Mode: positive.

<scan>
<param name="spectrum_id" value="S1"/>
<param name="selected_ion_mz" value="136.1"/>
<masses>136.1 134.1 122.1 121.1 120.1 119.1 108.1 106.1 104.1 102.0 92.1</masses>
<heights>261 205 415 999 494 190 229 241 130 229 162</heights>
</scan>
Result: Ion formula C9H14N+; adduct and structure open. A better scan would help confirm this. Elutes at 479 s.

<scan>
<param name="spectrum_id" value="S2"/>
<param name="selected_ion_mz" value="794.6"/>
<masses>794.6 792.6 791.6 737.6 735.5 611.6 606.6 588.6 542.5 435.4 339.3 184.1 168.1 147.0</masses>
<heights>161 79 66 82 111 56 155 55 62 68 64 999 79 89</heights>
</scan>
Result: Ion formula probably C46H85NO7P+. Elutes at 501 s.

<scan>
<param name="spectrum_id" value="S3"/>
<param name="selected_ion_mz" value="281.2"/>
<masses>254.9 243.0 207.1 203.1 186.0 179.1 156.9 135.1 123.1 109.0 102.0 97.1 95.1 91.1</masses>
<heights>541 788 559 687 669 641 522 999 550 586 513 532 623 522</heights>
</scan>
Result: Ion formula probably C18H33O2+. A better scan would help confirm this. Elutes at 471 s.

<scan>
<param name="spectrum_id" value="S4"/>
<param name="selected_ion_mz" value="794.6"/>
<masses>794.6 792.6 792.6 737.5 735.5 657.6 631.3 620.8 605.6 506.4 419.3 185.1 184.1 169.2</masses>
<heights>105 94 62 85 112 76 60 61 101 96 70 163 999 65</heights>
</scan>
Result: Ion formula probably C46H85NO7P+. Elutes at 489 s.

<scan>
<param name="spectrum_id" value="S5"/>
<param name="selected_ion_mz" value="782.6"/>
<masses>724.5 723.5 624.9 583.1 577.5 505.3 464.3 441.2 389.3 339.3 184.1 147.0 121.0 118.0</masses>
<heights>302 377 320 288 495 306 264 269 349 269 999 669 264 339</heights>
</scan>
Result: Ion formula probably C44H81NO8P+. A better scan would help confirm this. Elutes at 453 s.

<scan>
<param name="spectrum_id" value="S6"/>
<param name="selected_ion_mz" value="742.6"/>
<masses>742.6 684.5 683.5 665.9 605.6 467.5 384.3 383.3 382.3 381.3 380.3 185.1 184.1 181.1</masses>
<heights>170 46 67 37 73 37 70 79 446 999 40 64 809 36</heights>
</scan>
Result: Ion C42H81NO7P+, likely [M+H]+ of C42H80NO7P; structure open. Elutes at 495 s.

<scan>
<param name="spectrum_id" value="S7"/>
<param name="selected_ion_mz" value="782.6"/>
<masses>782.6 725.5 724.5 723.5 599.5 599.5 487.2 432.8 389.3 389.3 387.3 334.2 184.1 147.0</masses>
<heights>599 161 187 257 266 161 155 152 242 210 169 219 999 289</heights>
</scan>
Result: Tentatively the lipid PC 36:4 (C44H80NO8P, [M+H]+). Elutes at 456 s.

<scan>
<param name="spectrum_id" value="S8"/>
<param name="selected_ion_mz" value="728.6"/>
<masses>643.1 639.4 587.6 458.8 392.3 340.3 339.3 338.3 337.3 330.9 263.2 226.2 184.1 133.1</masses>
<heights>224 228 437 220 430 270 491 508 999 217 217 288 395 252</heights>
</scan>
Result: Ion formula probably C41H79NO7P+. Elutes at 453 s.

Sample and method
Sample origin: Homo sapiens
Mass spectrometer: maXis
Sample metadata: clinical group: cystic fibrosis; method: maXis qTOF, positive mode; material: sputum; extract: ethyl acetate then methanol
Data set: 4y longitudinal
